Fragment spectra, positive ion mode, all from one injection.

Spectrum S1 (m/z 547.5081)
55.055 153 C4H7+
57.071 281 C4H9+
67.055 376 C5H7+
69.071 478 C5H9+
71.086 206 C5H11+
81.071 718 C6H9+
83.086 535 C6H11+
93.070 133 C7H9+
95.086 812 C7H11+
97.102 396 C7H13+
107.086 140 C8H11+
109.102 504 C8H13+
111.117 261 C8H15+
121.102 331 C9H13+
123.117 297 C9H15+
135.117 338 C10H15+
137.132 140 C10H17+
149.132 218 C11H17+
210.185 217
253.273 120
262.254 354
263.259 297
264.269 999
265.274 807
282.279 158
283.282 111
511.096 124
529.500 430 C36H65O2+ (H2O lost)
Call: Ion formula probably C36H67O3+. This ion alone may not settle the call. (p = 0.60). tR 13.8 min.

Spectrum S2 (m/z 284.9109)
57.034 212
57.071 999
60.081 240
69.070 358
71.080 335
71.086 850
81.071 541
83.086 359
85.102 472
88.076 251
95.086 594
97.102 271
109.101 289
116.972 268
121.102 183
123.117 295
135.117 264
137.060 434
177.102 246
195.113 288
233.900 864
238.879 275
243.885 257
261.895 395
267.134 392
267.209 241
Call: Fragments with one fitting formula: 83.086 C6H11+, 81.071 C6H9+, 71.086 C5H11+, 69.070 C5H9+, 60.081 C3H10N+, 57.071 C4H9+, 57.034 C3H5O+. tR 13.8 min.

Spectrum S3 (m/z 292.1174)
63.968 114
67.055 326 C5H7+
81.071 297 C6H9+
83.086 191 C6H11+
93.071 151 C7H9+
95.086 445 C7H11+
105.071 863 C8H9+
107.086 157 C8H11+
109.102 182 C8H13+
158.061 415 C10H8NO+
163.076 546 C10H11O2+
180.225 124
186.056 638 C11H8NO2+
186.092 204 C12H12NO+
188.108 417 C12H14NO+
200.106 174
214.087 999 C13H12NO2+ (C2H6O3 lost)
218.118 500 C13H16NO2+ (C2H2O3 lost)
222.763 120
223.107 141
223.129 164
244.097 217 C14H14NO3+ (CH4O2 lost)
246.113 319 C14H16NO3+ (CH2O2 lost)
256.097 861
274.109 418 C15H16NO4+ (H2O lost)
Call: C15H18NO5+; most likely C15H17NO5 as [M+H]+. No structure assigned. (p = 0.82). tR 13.8 min.

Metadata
Source given for the study: cereal vinegar sediment (food)
Acquired on: Q Exactive HF-X
Preparation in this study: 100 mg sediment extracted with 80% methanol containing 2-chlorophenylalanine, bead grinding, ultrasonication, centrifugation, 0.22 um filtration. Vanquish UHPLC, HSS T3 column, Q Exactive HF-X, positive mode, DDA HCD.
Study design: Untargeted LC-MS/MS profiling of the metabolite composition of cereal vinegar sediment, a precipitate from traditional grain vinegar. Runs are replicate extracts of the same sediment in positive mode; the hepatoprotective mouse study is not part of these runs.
Extract: 80% methanol
Method: positive mode, HSS T3, Q Exactive HF-X
Material: cereal vinegar sediment
Data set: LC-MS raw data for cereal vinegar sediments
